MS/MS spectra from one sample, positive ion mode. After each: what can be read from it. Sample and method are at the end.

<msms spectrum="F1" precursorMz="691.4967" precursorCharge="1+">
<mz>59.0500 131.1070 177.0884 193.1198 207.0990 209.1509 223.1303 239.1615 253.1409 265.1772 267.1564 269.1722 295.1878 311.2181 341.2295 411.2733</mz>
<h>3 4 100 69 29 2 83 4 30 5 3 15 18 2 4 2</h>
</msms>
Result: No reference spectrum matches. Tentative formulas, best first: C35H72NaO11+ (93% of fragment height). RT = 500 s

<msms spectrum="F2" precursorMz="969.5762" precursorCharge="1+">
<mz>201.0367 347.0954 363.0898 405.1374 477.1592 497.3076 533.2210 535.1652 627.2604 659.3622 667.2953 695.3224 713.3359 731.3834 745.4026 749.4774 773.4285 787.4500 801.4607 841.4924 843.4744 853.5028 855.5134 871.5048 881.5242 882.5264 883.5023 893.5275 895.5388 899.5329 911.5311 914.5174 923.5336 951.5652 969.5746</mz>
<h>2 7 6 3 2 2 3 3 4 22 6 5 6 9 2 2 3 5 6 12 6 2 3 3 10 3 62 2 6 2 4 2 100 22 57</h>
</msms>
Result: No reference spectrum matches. No confident formula. Neutral losses: H2O to 951.5652, C2H6O to 923.5336. RT = 501 s

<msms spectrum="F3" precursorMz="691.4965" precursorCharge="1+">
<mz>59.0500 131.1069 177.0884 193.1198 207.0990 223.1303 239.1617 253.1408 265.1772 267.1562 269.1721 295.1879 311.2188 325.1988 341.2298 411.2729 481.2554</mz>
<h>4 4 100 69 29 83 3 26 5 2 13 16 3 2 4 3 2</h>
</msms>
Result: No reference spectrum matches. Tentative formulas, best first: C35H72NaO11+ (92% of fragment height). RT = 501 s

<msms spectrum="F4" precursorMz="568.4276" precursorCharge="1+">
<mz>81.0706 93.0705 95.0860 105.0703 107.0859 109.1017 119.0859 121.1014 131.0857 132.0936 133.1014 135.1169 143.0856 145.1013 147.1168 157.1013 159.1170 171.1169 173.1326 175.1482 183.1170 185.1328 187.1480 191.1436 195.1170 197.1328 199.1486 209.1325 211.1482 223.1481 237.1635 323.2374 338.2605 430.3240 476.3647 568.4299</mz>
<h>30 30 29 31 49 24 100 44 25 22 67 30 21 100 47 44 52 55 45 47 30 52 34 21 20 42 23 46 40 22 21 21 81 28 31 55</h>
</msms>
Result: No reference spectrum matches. Tentative formulas, best first: C36H59NO2P+ (100% of fragment height). Small ions: 173.1326 C13H17+, 171.1169 C13H15+, 159.1170 C12H15+, 157.1013 C12H13+, 147.1168 C11H15+, 145.1013 C11H13+, 143.0856 C11H11+, 135.1169 C10H15+, 133.1014 C10H13+, 131.0857 C10H11+, 121.1014 C9H13+, 119.0859 C9H11+, 109.1017 C8H13+, 107.0859 C8H11+, 105.0703 C8H9+, 95.0860 C7H11+, 93.0705 C7H9+. RT = 501 s

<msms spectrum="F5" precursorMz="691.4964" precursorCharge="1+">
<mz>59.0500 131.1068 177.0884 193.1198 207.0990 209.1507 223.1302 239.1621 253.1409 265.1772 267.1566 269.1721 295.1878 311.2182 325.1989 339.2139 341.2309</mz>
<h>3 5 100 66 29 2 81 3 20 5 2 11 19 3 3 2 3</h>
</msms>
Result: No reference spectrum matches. No confident formula. RT = 502 s

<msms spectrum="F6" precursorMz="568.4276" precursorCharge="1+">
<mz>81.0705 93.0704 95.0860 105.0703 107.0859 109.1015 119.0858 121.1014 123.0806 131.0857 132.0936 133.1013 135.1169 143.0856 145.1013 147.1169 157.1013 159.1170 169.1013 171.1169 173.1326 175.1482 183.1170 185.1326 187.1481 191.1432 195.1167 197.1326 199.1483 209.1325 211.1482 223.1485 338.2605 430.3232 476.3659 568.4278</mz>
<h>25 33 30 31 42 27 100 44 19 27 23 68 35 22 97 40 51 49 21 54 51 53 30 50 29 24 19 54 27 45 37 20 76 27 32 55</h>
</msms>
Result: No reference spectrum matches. Tentative formulas, best first: C36H59NO2P+ (100% of fragment height). Small ions: 173.1326 C13H17+, 171.1169 C13H15+, 169.1013 C13H13+, 159.1170 C12H15+, 157.1013 C12H13+, 147.1169 C11H15+, 145.1013 C11H13+, 143.0856 C11H11+, 135.1169 C10H15+, 133.1013 C10H13+, 131.0857 C10H11+, 123.0806 C8H11O+, 121.1014 C9H13+, 119.0858 C9H11+, 109.1015 C8H13+, 107.0859 C8H11+, 105.0703 C8H9+, 95.0860 C7H11+, 93.0704 C7H9+, 81.0705 C6H9+. RT = 502 s

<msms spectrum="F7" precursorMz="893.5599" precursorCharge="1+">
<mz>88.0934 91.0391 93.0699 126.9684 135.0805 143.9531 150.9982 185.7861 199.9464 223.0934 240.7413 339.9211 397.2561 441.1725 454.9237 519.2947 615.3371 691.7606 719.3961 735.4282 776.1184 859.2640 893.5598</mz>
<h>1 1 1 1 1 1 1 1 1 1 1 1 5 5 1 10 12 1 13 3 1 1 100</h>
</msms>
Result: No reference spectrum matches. No confident formula. Small ions: 135.0805 C9H11O+, 93.0699 C7H9+, 91.0391 C3H7O3+. RT = 503 s

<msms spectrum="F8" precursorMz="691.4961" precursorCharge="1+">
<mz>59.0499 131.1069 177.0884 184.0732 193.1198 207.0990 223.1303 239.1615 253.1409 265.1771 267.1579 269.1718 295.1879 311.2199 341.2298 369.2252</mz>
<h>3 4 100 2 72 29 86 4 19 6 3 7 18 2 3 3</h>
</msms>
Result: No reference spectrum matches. No confident formula. RT = 503 s

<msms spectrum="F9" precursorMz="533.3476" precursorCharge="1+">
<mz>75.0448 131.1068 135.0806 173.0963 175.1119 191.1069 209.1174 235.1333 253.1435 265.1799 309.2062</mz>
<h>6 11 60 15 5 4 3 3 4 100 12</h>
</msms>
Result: Likely CCCCOCCOCC(O)COc1ccc(C(C)(C)c2ccc(OCC(O)COCCCC)cc2)cc1 (C31H48O7, [M+H]+). Class: Benzene and substituted derivatives. RT = 504 s.
Peaks: 309.2062 = C18H29O4+ (piece *C(C)(C)c1ccc(OCC(O)COCCOCCCC)cc1); 265.1799 = C16H25O3+ (piece *C(C)(C)c1ccc(OCC(O)COCCCC)cc1); 253.1435 = C14H21O4+; 191.1069 = C12H15O2+; 175.1119 = C12H15O+; 173.0963 = C12H13O+; 135.0806 = C9H11O+; 131.1068 = C7H15O2+; 75.0448 = C3H7O2+
Structure candidates for C31H48O7 [M+H]+, most likely first: CCCCOCCOCC(O)COc1ccc(C(C)(C)c2ccc(OCC(O)COCCCC)cc2)cc1 74%; something else 26%

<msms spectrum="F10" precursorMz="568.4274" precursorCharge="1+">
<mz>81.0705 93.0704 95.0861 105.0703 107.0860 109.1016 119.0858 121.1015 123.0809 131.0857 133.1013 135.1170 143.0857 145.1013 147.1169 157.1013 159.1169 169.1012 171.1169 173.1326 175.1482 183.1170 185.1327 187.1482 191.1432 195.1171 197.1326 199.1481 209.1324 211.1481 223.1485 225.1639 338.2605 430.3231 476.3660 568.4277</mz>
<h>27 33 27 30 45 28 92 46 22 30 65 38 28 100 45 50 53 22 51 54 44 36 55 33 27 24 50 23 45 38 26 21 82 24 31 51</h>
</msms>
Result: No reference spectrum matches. Tentative formulas, best first: C36H59NO2P+ (100% of fragment height). Small ions: 173.1326 C13H17+, 171.1169 C13H15+, 169.1012 C13H13+, 159.1169 C12H15+, 157.1013 C12H13+, 147.1169 C11H15+, 145.1013 C11H13+, 143.0857 C11H11+, 135.1170 C10H15+, 133.1013 C10H13+, 131.0857 C10H11+, 123.0809 C8H11O+, 121.1015 C9H13+, 119.0858 C9H11+, 109.1016 C8H13+, 107.0860 C8H11+, 105.0703 C8H9+, 95.0861 C7H11+, 93.0704 C7H9+, 81.0705 C6H9+. RT = 504 s

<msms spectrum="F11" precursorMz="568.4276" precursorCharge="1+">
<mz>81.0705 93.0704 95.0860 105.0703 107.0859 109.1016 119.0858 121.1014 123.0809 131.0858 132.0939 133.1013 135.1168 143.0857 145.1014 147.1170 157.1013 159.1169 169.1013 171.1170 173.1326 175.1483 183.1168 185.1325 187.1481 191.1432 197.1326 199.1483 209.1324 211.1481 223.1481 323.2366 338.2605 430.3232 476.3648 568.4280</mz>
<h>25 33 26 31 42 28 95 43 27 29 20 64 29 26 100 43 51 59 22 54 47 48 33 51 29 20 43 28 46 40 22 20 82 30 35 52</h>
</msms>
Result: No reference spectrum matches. Tentative formulas, best first: C36H59NO2P+ (100% of fragment height). Small ions: 173.1326 C13H17+, 171.1170 C13H15+, 169.1013 C13H13+, 159.1169 C12H15+, 157.1013 C12H13+, 147.1170 C11H15+, 145.1014 C11H13+, 143.0857 C11H11+, 135.1168 C10H15+, 133.1013 C10H13+, 131.0858 C10H11+, 123.0809 C8H11O+, 121.1014 C9H13+, 119.0858 C9H11+, 109.1016 C8H13+, 107.0859 C8H11+, 105.0703 C8H9+, 95.0860 C7H11+, 93.0704 C7H9+, 81.0705 C6H9+. RT = 506 s

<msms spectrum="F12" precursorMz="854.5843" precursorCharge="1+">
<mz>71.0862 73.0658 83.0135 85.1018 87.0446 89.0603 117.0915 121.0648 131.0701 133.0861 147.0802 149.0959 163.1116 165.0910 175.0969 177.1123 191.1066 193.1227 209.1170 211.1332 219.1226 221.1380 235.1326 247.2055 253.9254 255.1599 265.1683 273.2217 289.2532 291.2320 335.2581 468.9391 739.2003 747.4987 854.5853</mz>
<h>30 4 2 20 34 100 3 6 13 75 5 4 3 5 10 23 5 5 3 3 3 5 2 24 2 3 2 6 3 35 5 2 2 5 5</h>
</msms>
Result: Tentatively CCCCCCCCCc1ccc(OCCOCCOCCOCCOCCOCCOCCOCCOCCOCCOCCOCCOCCOCCO)cc1 or a related isomer (C43H80O15, [M+NH4]+). RT = 506 s.
Peaks: 854.5853 = C43H84NO15+ precursor; 335.2581 = C21H35O3+; 291.2320 = C19H31O2+; 273.2217 = C19H29O+; 247.2055 = C17H27O+; 221.1380 = C10H21O5+; 193.1227 = C12H17O2+; 191.1066 = C12H15O2+; 177.1123 = C8H17O4+; 175.0969 = C8H15O4+; 165.0910 = C10H13O2+; 147.0802 = C10H11O+; 133.0861 = C6H13O3+; 131.0701 = C6H11O3+; 121.0648 = C8H9O+; 89.0603 = C4H9O2+; 87.0446 = C4H7O2+; 85.1018 = C6H13+; 71.0862 = C5H11+
Structure candidates for C43H80O15 [M+NH4]+, most likely first: CCCCCCCCCc1ccc(OCCOCCOCCOCCOCCOCCOCCOCCOCCOCCOCCOCCOCCOCCO)cc1 33%; CCC(C)CCC(CC)c1ccc(OCCOCCOCCOCCOCCOCCOCCOCCOCCOCCOCCOCCOCCOCCO)cc1 6%; CCCCCCC(C)(C)c1ccc(OCCOCCOCCOCCOCCOCCOCCOCCOCCOCCOCCOCCOCCOCCO)cc1 4%; something else 57%

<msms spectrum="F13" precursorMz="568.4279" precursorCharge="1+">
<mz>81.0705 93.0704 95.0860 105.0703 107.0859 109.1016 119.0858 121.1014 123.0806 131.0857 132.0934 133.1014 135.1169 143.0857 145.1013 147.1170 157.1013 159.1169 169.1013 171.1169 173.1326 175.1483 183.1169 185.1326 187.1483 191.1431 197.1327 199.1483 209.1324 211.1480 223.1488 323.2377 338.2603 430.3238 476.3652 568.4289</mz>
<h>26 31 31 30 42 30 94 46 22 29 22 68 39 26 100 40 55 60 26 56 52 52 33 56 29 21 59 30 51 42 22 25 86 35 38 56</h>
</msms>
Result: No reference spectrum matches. Tentative formulas, best first: C36H59NO2P+ (100% of fragment height). Small ions: 173.1326 C13H17+, 171.1169 C13H15+, 169.1013 C13H13+, 159.1169 C12H15+, 157.1013 C12H13+, 147.1170 C11H15+, 145.1013 C11H13+, 143.0857 C11H11+, 135.1169 C10H15+, 133.1014 C10H13+, 131.0857 C10H11+, 123.0806 C8H11O+, 121.1014 C9H13+, 119.0858 C9H11+, 109.1016 C8H13+, 107.0859 C8H11+, 105.0703 C8H9+, 95.0860 C7H11+, 93.0704 C7H9+, 81.0705 C6H9+. RT = 507 s

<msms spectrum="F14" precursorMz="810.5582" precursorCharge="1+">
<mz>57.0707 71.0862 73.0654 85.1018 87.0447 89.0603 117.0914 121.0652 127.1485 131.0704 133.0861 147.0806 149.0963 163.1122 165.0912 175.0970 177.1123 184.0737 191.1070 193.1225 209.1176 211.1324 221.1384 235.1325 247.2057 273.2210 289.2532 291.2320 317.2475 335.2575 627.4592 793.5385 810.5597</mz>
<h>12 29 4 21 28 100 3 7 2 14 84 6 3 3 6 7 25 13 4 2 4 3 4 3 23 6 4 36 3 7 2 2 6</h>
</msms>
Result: Tentatively CCCCCCCCCc1ccc(OCCOCCOCCOCCOCCOCCOCCOCCOCCOCCOCCOCCOCCO)cc1 or a related isomer (C41H76O14, [M+NH4]+). RT = 507 s.
Peaks: 810.5597 = C41H80NO14+ precursor; 335.2575 = C21H35O3+; 291.2320 = C19H31O2+; 273.2210 = C19H29O+; 247.2057 = C17H27O+; 221.1384 = C10H21O5+; 184.0737 = C9H12O4+•; 177.1123 = C8H17O4+; 175.0970 = C8H15O4+; 165.0912 = C10H13O2+; 147.0806 = C10H11O+; 133.0861 = C6H13O3+; 131.0704 = C6H11O3+; 121.0652 = C8H9O+; 89.0603 = C4H9O2+; 87.0447 = C4H7O2+; 85.1018 = C6H13+; 71.0862 = C5H11+; 57.0707 = C4H9+
Structure candidates for C41H76O14 [M+NH4]+, most likely first: CCCCCCCCCc1ccc(OCCOCCOCCOCCOCCOCCOCCOCCOCCOCCOCCOCCOCCO)cc1 23%; CCCCCCC(C)(C)c1ccc(OCCOCCOCCOCCOCCOCCOCCOCCOCCOCCOCCOCCOCCO)cc1 5%; CCC(C)CCC(CC)c1ccc(OCCOCCOCCOCCOCCOCCOCCOCCOCCOCCOCCOCCOCCO)cc1 5%; CCCCCC(C)(CC)c1ccc(OCCOCCOCCOCCOCCOCCOCCOCCOCCOCCOCCOCCOCCO)cc1 3%; something else 64%

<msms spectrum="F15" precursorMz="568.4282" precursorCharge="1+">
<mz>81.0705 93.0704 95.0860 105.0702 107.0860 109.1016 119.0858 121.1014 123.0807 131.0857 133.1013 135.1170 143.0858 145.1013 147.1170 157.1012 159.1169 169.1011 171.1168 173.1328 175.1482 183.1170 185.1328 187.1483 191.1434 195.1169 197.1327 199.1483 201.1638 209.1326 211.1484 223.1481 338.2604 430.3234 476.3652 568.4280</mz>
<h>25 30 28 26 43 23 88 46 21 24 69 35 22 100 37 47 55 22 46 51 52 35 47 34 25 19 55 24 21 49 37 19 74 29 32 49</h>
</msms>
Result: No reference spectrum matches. Tentative formulas, best first: C36H59NO2P+ (100% of fragment height). Small ions: 173.1328 C13H17+, 171.1168 C13H15+, 169.1011 C13H13+, 159.1169 C12H15+, 157.1012 C12H13+, 147.1170 C11H15+, 145.1013 C11H13+, 143.0858 C11H11+, 135.1170 C10H15+, 133.1013 C10H13+, 131.0857 C10H11+, 123.0807 C8H11O+, 121.1014 C9H13+, 119.0858 C9H11+, 109.1016 C8H13+, 107.0860 C8H11+, 105.0702 C8H9+, 95.0860 C7H11+, 93.0704 C7H9+, 81.0705 C6H9+. RT = 508 s

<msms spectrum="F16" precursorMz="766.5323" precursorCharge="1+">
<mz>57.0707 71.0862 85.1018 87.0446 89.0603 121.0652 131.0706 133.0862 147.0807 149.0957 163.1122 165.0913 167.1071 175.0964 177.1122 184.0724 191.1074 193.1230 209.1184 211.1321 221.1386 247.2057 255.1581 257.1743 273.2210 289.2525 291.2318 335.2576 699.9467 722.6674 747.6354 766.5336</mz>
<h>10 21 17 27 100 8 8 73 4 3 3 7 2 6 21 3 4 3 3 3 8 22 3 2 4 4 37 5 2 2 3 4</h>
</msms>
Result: Tentatively CCCCCCCCCc1ccc(OCCOCCOCCOCCOCCOCCOCCOCCOCCOCCOCCOCCO)cc1 or a related isomer (C39H72O13, [M+NH4]+). RT = 508 s.
Peaks: 766.5336 = C39H76NO13+ precursor; 335.2576 = C21H35O3+; 291.2318 = C19H31O2+; 273.2210 = C19H29O+; 247.2057 = C17H27O+; 221.1386 = C10H21O5+; 177.1122 = C8H17O4+; 175.0964 = C8H15O4+; 165.0913 = C10H13O2+; 133.0862 = C6H13O3+; 131.0706 = C6H11O3+; 121.0652 = C8H9O+; 89.0603 = C4H9O2+; 87.0446 = C4H7O2+; 85.1018 = C6H13+; 71.0862 = C5H11+; 57.0707 = C4H9+
Structure candidates for C39H72O13 [M+NH4]+, most likely first: CCCCCCCCCc1ccc(OCCOCCOCCOCCOCCOCCOCCOCCOCCOCCOCCOCCO)cc1 33%; CCCCCCC(C)(C)c1ccc(OCCOCCOCCOCCOCCOCCOCCOCCOCCOCCOCCOCCO)cc1 4%; something else 63%

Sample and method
Species: Ratibida pinnata
Acquired on: Orbitrap Fusion
Study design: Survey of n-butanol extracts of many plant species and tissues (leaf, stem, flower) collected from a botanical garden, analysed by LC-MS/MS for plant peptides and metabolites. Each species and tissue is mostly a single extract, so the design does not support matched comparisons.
Material: leaf
Setting: botanical garden, adult live plants
Project: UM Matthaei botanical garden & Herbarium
